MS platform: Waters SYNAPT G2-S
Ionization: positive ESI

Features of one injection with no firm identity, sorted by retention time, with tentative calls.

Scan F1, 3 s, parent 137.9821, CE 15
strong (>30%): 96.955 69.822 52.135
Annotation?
Likely inorganic or metal-containing ion. A better scan would help confirm this.

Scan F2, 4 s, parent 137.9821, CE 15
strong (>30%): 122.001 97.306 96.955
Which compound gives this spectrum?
Likely inorganic or metal-containing ion. A better scan would help confirm this.

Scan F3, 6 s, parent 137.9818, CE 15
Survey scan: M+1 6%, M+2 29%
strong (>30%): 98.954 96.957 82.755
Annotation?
Likely inorganic or metal-containing ion. A better scan would help confirm this.

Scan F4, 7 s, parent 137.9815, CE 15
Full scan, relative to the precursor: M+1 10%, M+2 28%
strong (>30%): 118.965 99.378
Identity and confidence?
Likely inorganic or metal-containing ion. A better scan would help confirm this.

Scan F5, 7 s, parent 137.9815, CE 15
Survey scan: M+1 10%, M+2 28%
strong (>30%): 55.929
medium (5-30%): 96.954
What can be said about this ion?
Likely inorganic or metal-containing ion. A better scan would help confirm this.

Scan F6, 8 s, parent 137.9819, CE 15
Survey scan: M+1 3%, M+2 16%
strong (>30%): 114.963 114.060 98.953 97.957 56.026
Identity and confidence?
Likely inorganic or metal-containing ion. A better scan would help confirm this.

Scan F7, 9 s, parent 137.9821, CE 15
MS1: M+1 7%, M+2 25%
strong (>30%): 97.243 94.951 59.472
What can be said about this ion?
Likely inorganic or metal-containing ion. A better scan would help confirm this.

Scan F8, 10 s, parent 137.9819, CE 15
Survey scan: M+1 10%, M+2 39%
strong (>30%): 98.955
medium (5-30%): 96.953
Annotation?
Likely inorganic or metal-containing ion. A better scan would help confirm this.
